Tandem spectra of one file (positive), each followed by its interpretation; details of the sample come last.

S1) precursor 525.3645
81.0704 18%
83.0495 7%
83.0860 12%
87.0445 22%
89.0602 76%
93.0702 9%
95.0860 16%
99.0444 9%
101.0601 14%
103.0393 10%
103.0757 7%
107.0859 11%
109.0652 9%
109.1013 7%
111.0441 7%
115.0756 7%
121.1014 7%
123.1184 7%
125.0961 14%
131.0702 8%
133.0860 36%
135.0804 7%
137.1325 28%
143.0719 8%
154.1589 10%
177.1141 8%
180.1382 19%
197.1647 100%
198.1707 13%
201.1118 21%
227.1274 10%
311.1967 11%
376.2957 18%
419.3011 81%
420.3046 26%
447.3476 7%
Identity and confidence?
Low-mass fragments fit 154.1589 C10H20N+, 137.1325 C10H17+, 121.1014 C9H13+, 115.0756 C6H11O2+, 109.1013 C8H13+, 109.0652 C7H9O+, 107.0859 C8H11+, 103.0757 C5H11O2+, 103.0393 C4H7O3+, 101.0601 C5H9O2+, 99.0444 C5H7O2+, 95.0860 C7H11+, 93.0702 C7H9+, 89.0602 C4H9O2+, 87.0445 C4H7O2+, 83.0860 C6H11+, 83.0495 C5H7O+, 81.0704 C6H9+. Often a marker: 89.0602 (polyethylene glycol unit); isomers are possible. Tentative formulas, best first: C27H49N4O6+, score 0.14. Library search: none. It comes off at 4.3 min.

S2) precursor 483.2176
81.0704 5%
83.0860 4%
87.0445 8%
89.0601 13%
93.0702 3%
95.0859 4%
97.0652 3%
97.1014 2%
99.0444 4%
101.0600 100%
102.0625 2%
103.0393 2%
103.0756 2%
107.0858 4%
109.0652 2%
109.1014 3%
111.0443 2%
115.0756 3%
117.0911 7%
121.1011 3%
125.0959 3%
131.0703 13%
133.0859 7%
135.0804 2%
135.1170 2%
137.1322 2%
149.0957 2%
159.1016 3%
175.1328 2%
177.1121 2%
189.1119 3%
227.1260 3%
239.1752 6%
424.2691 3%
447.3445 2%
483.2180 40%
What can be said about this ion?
Tentative formulas, best first: C19H35N2O12+, score 0.61. If C19H35N2O12+: fragment formulas: 239.1752 C13H23N2O2+, 131.0703 C6H11O3+, 117.0911 C6H13O2+, 101.0600 C5H9O2+, 89.0601 C4H9O2+, 87.0445 C4H7O2+, 81.0704 C6H9+. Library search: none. It comes off at 4.3 min.

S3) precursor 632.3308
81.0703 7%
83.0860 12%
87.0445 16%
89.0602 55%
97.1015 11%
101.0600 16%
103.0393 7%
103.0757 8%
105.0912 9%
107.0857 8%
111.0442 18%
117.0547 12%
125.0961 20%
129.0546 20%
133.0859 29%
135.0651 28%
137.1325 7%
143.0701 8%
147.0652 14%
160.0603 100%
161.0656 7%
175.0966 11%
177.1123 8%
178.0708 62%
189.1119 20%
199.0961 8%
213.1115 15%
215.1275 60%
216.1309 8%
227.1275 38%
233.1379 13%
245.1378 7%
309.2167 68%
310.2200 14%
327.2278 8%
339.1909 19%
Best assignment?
Low-mass fragments fit 137.1325 C10H17+, 117.0547 C5H9O3+, 111.0442 C6H7O2+, 107.0857 C8H11+, 105.0912 C5H13O2+, 103.0757 C5H11O2+, 103.0393 C4H7O3+, 101.0600 C5H9O2+, 97.1015 C7H13+, 89.0602 C4H9O2+, 87.0445 C4H7O2+, 83.0860 C6H11+, 81.0703 C6H9+. Often a marker: 89.0602 (polyethylene glycol unit); isomers are possible. Formula: undetermined. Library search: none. It comes off at 4.3 min.

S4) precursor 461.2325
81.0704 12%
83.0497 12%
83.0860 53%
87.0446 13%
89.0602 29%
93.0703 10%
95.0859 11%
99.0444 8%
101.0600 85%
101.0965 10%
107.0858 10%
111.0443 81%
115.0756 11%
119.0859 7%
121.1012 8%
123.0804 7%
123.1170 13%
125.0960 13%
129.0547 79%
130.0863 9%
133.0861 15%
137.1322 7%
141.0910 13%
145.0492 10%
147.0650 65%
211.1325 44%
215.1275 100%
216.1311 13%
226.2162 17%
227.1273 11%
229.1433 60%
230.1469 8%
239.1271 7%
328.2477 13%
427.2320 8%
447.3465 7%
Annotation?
Low-mass fragments fit 137.1322 C10H17+, 123.1170 C9H15+, 121.1012 C9H13+, 119.0859 C9H11+, 115.0756 C6H11O2+, 111.0443 C6H7O2+, 107.0858 C8H11+, 101.0965 C6H13O+, 101.0600 C5H9O2+, 99.0444 C5H7O2+, 95.0859 C7H11+, 93.0703 C7H9+, 89.0602 C4H9O2+, 87.0446 C4H7O2+, 83.0860 C6H11+, 83.0497 C5H7O+, 81.0704 C6H9+. Often a marker: 89.0602 (polyethylene glycol unit); isomers are possible. Formula: undetermined. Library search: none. It comes off at 4.3 min.

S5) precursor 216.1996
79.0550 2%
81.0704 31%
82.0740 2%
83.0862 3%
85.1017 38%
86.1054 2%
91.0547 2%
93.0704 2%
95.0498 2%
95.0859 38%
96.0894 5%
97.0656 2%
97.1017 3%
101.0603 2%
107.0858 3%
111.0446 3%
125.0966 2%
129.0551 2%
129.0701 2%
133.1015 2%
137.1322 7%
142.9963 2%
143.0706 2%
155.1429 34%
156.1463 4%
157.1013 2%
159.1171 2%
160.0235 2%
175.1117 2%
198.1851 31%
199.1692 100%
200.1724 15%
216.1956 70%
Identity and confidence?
Formula: undetermined. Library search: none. It comes off at 4.3 min.

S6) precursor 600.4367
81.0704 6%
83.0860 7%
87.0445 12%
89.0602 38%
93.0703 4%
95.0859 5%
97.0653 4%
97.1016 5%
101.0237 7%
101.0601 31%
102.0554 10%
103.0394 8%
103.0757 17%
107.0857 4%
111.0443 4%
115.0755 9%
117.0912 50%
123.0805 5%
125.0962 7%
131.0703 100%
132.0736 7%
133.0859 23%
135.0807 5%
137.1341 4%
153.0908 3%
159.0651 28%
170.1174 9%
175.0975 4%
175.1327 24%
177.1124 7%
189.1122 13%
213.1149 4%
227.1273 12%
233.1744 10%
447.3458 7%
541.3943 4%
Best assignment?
Low-mass fragments fit 117.0912 C6H13O2+, 103.0757 C5H11O2+, 103.0394 C4H7O3+, 102.0554 C4H8NO2+, 101.0601 C5H9O2+, 101.0237 C4H5O3+, 97.1016 C7H13+, 95.0859 C7H11+, 89.0602 C4H9O2+, 87.0445 C4H7O2+, 83.0860 C6H11+, 81.0704 C6H9+. Often a marker: 89.0602 (polyethylene glycol unit); isomers are possible. Formula: undetermined. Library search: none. It comes off at 4.3 min.

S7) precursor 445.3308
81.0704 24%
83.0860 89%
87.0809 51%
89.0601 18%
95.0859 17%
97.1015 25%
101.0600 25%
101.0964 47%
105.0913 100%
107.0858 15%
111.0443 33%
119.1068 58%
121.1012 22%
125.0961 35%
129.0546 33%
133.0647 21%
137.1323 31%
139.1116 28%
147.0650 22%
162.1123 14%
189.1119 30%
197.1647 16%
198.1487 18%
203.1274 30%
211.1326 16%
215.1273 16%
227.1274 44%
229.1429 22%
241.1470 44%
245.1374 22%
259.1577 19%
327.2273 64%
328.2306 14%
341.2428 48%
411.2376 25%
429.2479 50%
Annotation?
Low-mass fragments fit 137.1323 C10H17+, 121.1012 C9H13+, 119.1068 C6H15O2+, 111.0443 C6H7O2+, 107.0858 C8H11+, 105.0913 C5H13O2+, 101.0964 C6H13O+, 101.0600 C5H9O2+, 97.1015 C7H13+, 95.0859 C7H11+, 89.0601 C4H9O2+, 87.0809 C5H11O+, 83.0860 C6H11+, 81.0704 C6H9+. Often a marker: 89.0601 (polyethylene glycol unit); isomers are possible. Formula: undetermined. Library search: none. It comes off at 4.3 min.

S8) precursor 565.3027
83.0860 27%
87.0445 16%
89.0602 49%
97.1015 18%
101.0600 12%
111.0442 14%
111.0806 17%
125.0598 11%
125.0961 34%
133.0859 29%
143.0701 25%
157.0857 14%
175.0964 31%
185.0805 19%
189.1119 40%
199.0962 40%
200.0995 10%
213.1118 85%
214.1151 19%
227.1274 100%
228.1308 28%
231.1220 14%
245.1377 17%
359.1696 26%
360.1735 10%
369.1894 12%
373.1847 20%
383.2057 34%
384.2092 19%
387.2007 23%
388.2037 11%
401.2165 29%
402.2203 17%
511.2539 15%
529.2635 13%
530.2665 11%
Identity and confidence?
Mass differences fit H2O + NH3 to 530.2665. Low-mass fragments fit 111.0806 C7H11O+, 111.0442 C6H7O2+, 101.0600 C5H9O2+, 97.1015 C7H13+, 89.0602 C4H9O2+, 87.0445 C4H7O2+, 83.0860 C6H11+. Often a marker: 89.0602 (polyethylene glycol unit); isomers are possible. Tentative formulas, best first: C30H45O10+, score 0.16. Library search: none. It comes off at 4.3 min.

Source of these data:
Listed for the study as a whole: Homo sapiens, environmental samples
Acquired on: Orbitrap (Q-Exactive)
Study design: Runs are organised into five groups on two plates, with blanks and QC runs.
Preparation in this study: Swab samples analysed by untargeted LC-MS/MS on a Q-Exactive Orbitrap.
Sample metadata: material: swab
